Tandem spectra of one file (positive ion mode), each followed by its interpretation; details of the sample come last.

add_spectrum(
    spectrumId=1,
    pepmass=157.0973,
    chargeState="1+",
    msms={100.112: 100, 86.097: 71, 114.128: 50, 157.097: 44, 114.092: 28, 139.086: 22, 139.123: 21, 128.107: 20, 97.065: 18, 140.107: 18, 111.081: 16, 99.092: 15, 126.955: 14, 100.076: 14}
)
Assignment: Likely formula C7H12N2O2 ([M+H]+, ion C7H13N2O2+). Eluted at 0.5 min.

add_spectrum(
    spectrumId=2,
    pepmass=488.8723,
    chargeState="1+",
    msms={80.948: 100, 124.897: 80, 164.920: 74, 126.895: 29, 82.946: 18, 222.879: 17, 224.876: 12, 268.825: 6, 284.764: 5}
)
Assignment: Likely inorganic or metal-containing ion. Eluted at 0.6 min.

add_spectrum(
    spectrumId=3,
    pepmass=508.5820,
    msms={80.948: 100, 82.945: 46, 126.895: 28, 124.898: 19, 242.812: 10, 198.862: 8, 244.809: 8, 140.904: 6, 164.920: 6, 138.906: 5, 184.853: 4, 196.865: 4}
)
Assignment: Likely inorganic or metal-containing ion. Eluted at 0.7 min.

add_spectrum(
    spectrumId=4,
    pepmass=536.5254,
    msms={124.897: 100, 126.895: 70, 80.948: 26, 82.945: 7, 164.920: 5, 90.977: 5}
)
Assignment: Likely inorganic or metal-containing ion. Eluted at 0.7 min.

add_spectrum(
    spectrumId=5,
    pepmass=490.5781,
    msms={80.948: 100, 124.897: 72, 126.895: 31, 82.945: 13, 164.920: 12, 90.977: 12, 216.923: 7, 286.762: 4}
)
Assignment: Likely inorganic or metal-containing ion. Eluted at 0.7 min.

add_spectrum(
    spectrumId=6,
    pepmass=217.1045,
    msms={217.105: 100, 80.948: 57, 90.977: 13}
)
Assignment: Likely inorganic or metal-containing ion. This scan alone may not settle the call. Eluted at 0.7 min.

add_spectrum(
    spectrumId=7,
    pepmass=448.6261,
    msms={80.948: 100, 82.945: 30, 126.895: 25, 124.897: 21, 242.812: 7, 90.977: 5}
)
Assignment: Likely inorganic or metal-containing ion. Eluted at 0.7 min.

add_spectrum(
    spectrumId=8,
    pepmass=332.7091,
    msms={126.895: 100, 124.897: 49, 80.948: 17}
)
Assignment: Likely inorganic or metal-containing ion. Eluted at 0.7 min.

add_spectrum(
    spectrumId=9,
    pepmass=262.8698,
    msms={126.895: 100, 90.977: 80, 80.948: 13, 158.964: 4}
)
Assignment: Likely inorganic or metal-containing ion. Eluted at 0.7 min.

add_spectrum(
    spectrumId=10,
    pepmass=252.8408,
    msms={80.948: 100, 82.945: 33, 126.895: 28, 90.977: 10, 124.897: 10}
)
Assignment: Likely inorganic or metal-containing ion. Eluted at 0.8 min.

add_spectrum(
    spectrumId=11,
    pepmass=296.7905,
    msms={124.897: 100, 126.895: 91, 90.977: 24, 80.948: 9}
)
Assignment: Likely inorganic or metal-containing ion. Eluted at 0.8 min.

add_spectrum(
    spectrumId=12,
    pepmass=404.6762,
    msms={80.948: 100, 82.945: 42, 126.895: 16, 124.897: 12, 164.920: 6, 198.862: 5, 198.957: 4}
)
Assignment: Likely inorganic or metal-containing ion. Eluted at 0.8 min.

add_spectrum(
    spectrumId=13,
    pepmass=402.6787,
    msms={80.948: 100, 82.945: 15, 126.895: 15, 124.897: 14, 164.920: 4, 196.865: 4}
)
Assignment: Likely inorganic or metal-containing ion. Eluted at 0.8 min.

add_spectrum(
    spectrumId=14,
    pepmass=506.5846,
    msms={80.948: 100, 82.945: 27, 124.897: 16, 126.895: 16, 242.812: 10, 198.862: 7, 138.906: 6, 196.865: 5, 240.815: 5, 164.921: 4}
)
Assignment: Likely inorganic or metal-containing ion. Eluted at 0.8 min.

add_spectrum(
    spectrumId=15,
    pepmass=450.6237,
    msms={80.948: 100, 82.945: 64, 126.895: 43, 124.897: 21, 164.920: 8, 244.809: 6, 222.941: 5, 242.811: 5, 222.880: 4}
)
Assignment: Likely inorganic or metal-containing ion. Eluted at 0.8 min.

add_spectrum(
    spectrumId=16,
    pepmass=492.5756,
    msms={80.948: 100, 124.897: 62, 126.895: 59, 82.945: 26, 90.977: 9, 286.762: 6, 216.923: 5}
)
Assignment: Likely inorganic or metal-containing ion. Eluted at 0.8 min.

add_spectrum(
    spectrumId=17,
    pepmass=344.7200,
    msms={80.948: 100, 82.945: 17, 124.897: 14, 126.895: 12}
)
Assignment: Likely inorganic or metal-containing ion. Eluted at 0.8 min.

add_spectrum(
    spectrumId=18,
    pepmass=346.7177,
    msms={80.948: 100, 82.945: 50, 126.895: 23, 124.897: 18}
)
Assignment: Likely inorganic or metal-containing ion. Eluted at 0.8 min.

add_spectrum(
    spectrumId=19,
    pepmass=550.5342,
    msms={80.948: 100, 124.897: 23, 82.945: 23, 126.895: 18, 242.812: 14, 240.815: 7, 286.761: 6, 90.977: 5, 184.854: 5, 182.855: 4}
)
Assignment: Likely inorganic or metal-containing ion. Eluted at 0.8 min.

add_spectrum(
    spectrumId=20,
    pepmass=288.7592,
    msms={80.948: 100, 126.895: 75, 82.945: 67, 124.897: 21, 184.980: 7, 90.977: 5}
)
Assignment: Likely inorganic or metal-containing ion. Eluted at 0.8 min.

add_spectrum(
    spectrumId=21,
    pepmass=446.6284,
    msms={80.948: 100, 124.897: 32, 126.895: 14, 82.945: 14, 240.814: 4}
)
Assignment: Likely inorganic or metal-containing ion. Eluted at 0.8 min.

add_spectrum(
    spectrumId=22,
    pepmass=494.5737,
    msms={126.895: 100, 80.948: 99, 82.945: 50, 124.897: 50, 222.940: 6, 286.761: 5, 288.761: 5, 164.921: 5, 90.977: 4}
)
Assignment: Likely inorganic or metal-containing ion. Eluted at 0.8 min.

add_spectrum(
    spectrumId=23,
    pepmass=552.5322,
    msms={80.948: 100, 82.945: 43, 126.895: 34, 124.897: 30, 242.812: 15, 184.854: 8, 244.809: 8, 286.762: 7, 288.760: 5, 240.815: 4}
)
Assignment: Likely inorganic or metal-containing ion. Eluted at 0.9 min.

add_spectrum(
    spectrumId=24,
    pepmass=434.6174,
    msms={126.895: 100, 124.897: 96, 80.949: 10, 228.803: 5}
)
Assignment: Likely inorganic or metal-containing ion. Eluted at 0.9 min.

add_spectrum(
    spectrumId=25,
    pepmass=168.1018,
    msms={126.091: (100, "C7H12NO+"), 168.101: (37, "C9H14NO2+ (precursor)"), 84.960: 24, 89.060: 21, 151.096: 10, 126.055: (9, "C6H8NO2+"), 151.076: (8, "C9H11O2+"), 150.091: (6, "C9H12NO+"), 102.971: 6, 85.964: 5, 108.081: (5, "C7H10N+")}
)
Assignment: Likely formula C9H13NO2 ([M+H]+, ion C9H14NO2+). Eluted at 1.1 min.

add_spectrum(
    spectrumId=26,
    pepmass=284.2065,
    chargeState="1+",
    msms={239.149: (100, "C10H23O6+"), 89.060: (68, "C4H9O2+"), 133.086: (59, "C6H13O3+"), 177.112: 6, 151.097: (4, "C6H15O4+")}
)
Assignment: [M+NH4]+ of C12H26O6; best candidate, uncertain: 3,6,9,12,15-Pentaoxaheptadecan-1-ol, CCOCCOCCOCCOCCOCCO. Likely class: Organooxygen compounds. Eluted at 1.2 min.
Ranked candidates for C12H26O6 [M+NH4]+: 3,6,9,12,15-Pentaoxaheptadecan-1-ol, CCOCCOCCOCCOCCOCCO (54%); other (46%)

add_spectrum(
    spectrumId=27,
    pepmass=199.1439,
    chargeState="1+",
    msms={154.086: (100, "C8H12NO2+"), 126.091: (56, "C7H12NO+"), 125.003: 31, 106.992: 25, 158.003: 25, 139.075: (12, "C8H11O2+"), 135.080: (10, "C9H11O+"), 97.008: 10, 176.013: 9, 111.081: (8, "C7H11O+"), 93.070: (8, "C7H9+"), 181.086: 7, 153.091: (5, "C9H13O2+"), 107.086: (5, "C8H11+")}
)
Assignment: Best ion formula, uncertain: C10H19N2O2+. Eluted at 2.8 min.

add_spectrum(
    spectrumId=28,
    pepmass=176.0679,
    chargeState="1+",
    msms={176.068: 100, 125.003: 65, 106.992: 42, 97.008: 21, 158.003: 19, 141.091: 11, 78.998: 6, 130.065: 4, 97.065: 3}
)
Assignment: Ion formula C8H11NNaO2+; adduct and structure open. Another ion of the same compound would help confirm this. Much of the strong signal is not assigned to this ion. Eluted at 2.9 min.

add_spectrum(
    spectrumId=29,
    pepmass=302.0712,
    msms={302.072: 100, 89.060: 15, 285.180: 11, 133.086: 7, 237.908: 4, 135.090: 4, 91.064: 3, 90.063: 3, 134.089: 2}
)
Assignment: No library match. No formula scored well. Small ions: 133.086 C6H13O3+, 89.060 C4H9O2+. Eluted at 3.0 min.

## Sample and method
Acquired on: Q Exactive
Run details: run type: blank
Dataset: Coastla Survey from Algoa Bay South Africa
